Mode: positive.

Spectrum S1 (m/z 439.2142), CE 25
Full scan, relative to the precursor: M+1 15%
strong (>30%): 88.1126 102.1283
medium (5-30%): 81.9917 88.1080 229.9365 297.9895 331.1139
By mass alone: 102.1283 C6H16N+, 88.1126 C5H14N+. No formula scored well. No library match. It comes off at 21.2 min.

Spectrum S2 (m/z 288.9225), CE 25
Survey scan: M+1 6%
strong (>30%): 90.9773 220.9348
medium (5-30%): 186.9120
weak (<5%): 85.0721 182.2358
Likely inorganic or metal-containing ion. Estimated probability 0.65. It comes off at 21.2 min.

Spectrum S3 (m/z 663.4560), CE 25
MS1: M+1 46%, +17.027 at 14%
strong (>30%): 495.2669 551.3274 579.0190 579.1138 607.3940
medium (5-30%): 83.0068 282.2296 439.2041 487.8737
Composition C42H64O4P+; not identified further. This scan alone may not settle the call. It comes off at 21.2 min.

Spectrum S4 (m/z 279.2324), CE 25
strong (>30%): 80.9487 95.0863 [C7H11+] 121.1016 [C9H13+] 279.2320 [C18H31O2+ (precursor)]
medium (5-30%): 81.0707 [C6H9+] 135.0808 [C9H11O+] 149.0245 261.2216 [C18H29O+ (H2O lost)]
Composition C18H31O2+; not identified further. This scan alone may not settle the call. Estimated probability 0.98. The spectrum may be mixed. It comes off at 21.3 min.

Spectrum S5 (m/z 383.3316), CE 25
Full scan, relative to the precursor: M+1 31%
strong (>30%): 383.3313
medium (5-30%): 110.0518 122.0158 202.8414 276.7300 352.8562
Tentative composition C27H43O+. This scan alone may not settle the call. It comes off at 21.3 min.

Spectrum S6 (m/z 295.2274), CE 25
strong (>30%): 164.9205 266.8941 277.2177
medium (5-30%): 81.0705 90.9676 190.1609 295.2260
Tentative composition C18H31O3+. This scan alone may not settle the call. Much of the strong signal is not assigned to this ion. The spectrum may be mixed. It comes off at 21.3 min.

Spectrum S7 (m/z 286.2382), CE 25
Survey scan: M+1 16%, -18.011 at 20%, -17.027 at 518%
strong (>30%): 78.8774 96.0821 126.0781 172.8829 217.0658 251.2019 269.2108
Tentative composition C16H32NO3+. It comes off at 21.3 min.

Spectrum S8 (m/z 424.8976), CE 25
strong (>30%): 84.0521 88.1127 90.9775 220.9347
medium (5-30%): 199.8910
Likely inorganic or metal-containing ion. This scan alone may not settle the call. Estimated probability 0.78. The spectrum may be mixed. It comes off at 21.3 min.

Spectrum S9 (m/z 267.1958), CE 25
strong (>30%): 97.0653 [C6H9O+] 121.1009 [C9H13+] 133.1020 [C10H13+] 153.9713 267.1959 [C16H27O3+ (precursor)]
Tentative composition C16H27O3+. Estimated probability 0.81. The spectrum may be mixed. It comes off at 21.3 min.
Possible structures for C16H26O3 [M+H]+ (probability): Armatin c, COC1OC2CCC3=CC(O)CC(C)C3(C)C2C1C: 0.35; FA 16:3+1O, CCC=CCC1C(=O)CCC1CCCCCC(=O)O: 0.06; C=CC1(C)CCC(C(=C)C)C(O)(C(=O)OC(C)C)C1: 0.05; none of these: 0.54

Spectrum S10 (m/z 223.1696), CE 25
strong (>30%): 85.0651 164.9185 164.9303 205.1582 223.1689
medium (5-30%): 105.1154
Tentative composition C14H23O2+. This scan alone may not settle the call. The spectrum may be mixed. It comes off at 21.3 min.

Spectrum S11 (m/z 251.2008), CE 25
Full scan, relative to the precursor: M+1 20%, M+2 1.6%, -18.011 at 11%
strong (>30%): 241.9876 251.2009 [C16H27O2+ (precursor)]
medium (5-30%): 81.0705 [C6H9+] 119.0860 [C9H11+] 121.1018 [C9H13+] 135.0806 [C9H11O+] 149.1321 215.1795 [C16H23+ (2 H2O lost)] 223.9769 233.1907 [C16H25O+ (H2O lost)]
Composition C16H27O2+; not identified further. Estimated probability 0.91. It comes off at 21.3 min.

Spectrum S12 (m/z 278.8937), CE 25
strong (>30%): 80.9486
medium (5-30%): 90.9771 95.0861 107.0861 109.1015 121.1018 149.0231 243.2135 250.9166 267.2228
No formula scored well. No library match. The spectrum may be mixed. It comes off at 21.3 min.

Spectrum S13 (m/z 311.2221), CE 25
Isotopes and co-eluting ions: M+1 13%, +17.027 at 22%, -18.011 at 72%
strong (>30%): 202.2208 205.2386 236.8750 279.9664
Tentative composition C18H31O4+. This scan alone may not settle the call. Much of the strong signal is not assigned to this ion. It comes off at 21.3 min.

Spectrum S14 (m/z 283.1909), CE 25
strong (>30%): 89.0604 95.0865 [C7H11+] 133.0861 265.2158 283.1900 [C16H27O4+ (precursor)]
Tentative composition C16H27O4+. This scan alone may not settle the call. Estimated probability 0.69. The spectrum may be mixed. It comes off at 21.3 min.

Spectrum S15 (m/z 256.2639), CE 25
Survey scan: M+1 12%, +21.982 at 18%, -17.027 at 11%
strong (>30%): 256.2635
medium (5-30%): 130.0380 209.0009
Tentative composition C16H34NO+. Another ion of the same compound would help confirm this. It comes off at 21.3 min.

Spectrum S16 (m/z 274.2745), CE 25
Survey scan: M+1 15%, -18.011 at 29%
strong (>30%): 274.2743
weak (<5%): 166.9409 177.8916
Tentative composition C16H36NO2+. This scan alone may not settle the call. It comes off at 21.3 min.

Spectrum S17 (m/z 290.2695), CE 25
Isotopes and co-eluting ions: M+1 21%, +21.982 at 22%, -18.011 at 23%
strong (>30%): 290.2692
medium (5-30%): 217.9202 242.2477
Tentative composition C16H36NO3+. This scan alone may not settle the call. It comes off at 21.3 min.

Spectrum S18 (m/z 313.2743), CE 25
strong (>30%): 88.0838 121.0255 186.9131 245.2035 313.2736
Tentative composition C19H37O3+. This scan alone may not settle the call. Much of the strong signal is not assigned to this ion. The spectrum may be mixed. It comes off at 21.3 min.

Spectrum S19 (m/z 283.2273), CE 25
strong (>30%): 85.1019 [C6H13+] 89.0602 95.0859 [C7H11+] 97.1020 [C7H13+] 102.0085 123.1169 [C9H15+] 265.2163 283.2310 [C17H31O3+ (precursor)]
Ion C17H31O3+, likely [M+H]+ of C17H30O3; structure open. Estimated probability 0.83. The spectrum may be mixed. It comes off at 21.3 min.

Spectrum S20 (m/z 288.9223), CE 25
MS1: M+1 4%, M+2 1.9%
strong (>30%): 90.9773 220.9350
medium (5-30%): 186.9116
Likely inorganic or metal-containing ion. This scan alone may not settle the call. Estimated probability 0.78. It comes off at 21.4 min.

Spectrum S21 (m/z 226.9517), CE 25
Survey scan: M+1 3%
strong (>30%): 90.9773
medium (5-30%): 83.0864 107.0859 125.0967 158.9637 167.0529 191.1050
Likely salt cluster ion: C3HO4F3Na3+. Estimated probability 0.97. It comes off at 21.4 min.

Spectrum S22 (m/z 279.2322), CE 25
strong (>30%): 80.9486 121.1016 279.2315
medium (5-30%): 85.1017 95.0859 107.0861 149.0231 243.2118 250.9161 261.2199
By mass alone: 121.1016 C9H13+, 107.0861 C8H11+, 95.0859 C7H11+, 85.1017 C6H13+. No formula scored well. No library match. The spectrum may be mixed. It comes off at 21.4 min.

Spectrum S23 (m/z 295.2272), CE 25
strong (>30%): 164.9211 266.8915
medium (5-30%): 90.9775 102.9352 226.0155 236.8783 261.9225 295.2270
Tentative composition C18H31O3+. The call may need more than this one scan. Much of the strong signal is not assigned to this ion. The spectrum may be mixed. It comes off at 21.4 min.

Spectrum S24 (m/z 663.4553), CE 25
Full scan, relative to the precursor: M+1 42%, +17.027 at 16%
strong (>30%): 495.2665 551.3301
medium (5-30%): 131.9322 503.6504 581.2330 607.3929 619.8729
[M+H]+ of C42H63O4P, probably Tris(2,4-di-tert-butylphenyl)phosphate, CC(C)(C)c1ccc(OP(=O)(Oc2ccc(C(C)(C)C)cc2C(C)(C)C)Oc2ccc(C(C)(C)C)cc2C(C)(C)C)c(C(C)(C)C)c1. It comes off at 21.4 min.

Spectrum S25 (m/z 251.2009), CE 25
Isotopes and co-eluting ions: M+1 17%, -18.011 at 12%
strong (>30%): 241.9877 251.2008 [C16H27O2+ (precursor)]
medium (5-30%): 81.0706 [C6H9+] 93.0706 [C7H9+] 95.0857 [C7H11+] 107.0863 [C8H11+] 121.1011 [C9H13+] 133.1017 [C10H13+] 223.9764 233.1895
Composition C16H27O2+; not identified further. Estimated probability 0.91. It comes off at 21.4 min.

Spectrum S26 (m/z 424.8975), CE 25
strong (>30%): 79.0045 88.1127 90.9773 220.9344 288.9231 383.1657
Likely inorganic or metal-containing ion. Estimated probability 0.80. The spectrum may be mixed. It comes off at 21.4 min.

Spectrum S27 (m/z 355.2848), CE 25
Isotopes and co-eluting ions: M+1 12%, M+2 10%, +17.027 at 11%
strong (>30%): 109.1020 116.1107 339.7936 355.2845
Tentative composition C21H39O4+. It comes off at 21.4 min.

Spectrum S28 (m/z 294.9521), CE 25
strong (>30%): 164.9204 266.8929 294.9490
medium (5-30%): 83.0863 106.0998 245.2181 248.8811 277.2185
Likely inorganic or metal-containing ion. Estimated probability 0.80. The spectrum may be mixed. It comes off at 21.4 min.

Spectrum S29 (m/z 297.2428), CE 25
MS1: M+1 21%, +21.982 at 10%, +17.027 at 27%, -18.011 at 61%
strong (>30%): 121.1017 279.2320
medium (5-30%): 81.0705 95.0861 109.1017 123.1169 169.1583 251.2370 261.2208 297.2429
Composition C18H33O3+; not identified further. It comes off at 21.5 min.

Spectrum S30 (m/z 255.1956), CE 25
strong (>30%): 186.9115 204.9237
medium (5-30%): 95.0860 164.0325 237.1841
Composition C15H27O3+; not identified further. Another ion of the same compound would help confirm this. Much of the strong signal is not assigned to this ion. The spectrum may be mixed. It comes off at 21.5 min.

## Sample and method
Instrument: Thermo Q Exactive Orbitrap
This injection: run type: pooled QC; method: positive ion mode; chromatography: Reversed phase; ACQUITY UPLC CSH C18 (150 x 2.1mm,1.7um); material: Renal cancer cells (RCC4)
Title: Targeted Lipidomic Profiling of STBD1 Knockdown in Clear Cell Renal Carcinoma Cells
